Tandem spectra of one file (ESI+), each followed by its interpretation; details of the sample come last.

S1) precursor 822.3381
strong (>30%): 137.0598 [C8H9O2+] 163.0754 [C10H11O2+] 205.0859 [C12H13O3+] 223.0965 [C12H15O4+]
medium (5-30%): 85.0284 [C4H5O2+] 145.0497 [C6H9O4+] 241.1069 [C12H17O5+]
Call: C36H56NO20+; most likely C18H26O10 as [2M+NH4]+. No structure assigned. This ion alone may not settle the call. Estimated probability 0.88. Eluted at 213 s.

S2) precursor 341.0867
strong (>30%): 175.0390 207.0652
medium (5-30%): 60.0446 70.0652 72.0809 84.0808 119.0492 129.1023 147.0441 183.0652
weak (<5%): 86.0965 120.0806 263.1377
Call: Small ions: 129.1023 C6H13N2O+, 84.0808 C5H10N+, 72.0809 C4H10N+, 70.0652 C4H8N+, 60.0446 C2H6NO+. No confident formula. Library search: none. Eluted at 217 s.

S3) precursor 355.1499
strong (>30%): 87.0554 [C3H7N2O+] 88.0394 [C3H6NO2+] 133.0608 [C4H9N2O3+] 137.0599 [C8H9O2+] 163.0751 [C10H11O2+] 205.0861 [C12H13O3+]
medium (5-30%): 59.0494 [C3H7O+] 70.0290 [C3H4NO+] 117.0911 [C6H13O2+] 131.0493 [C9H7O+] 177.0904 [C11H13O2+] 184.0612 [C8H10NO4+] 191.0707 [C11H11O3+] 193.0437 292.1183 [C15H18NO5+ (loss of CH5NO2)]
weak (<5%): 116.0345 145.0648 222.1127 223.0972 232.0970 274.1082
Call: Ion formula probably C16H23N2O7+. Estimated probability 0.59. Eluted at 222 s.
Possible structures for C16H22N2O7 [M+H]+ (probability): COc1cc(OC)cc(C(C)(C)OC(=O)NC(CC(N)=O)C(=O)O)c1 0.21 | none of these 0.79

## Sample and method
Organism: Arabidopsis thaliana
Instrument: Q Exactive
Genotype: tt4-2 mutant expressing kava SPS1
Data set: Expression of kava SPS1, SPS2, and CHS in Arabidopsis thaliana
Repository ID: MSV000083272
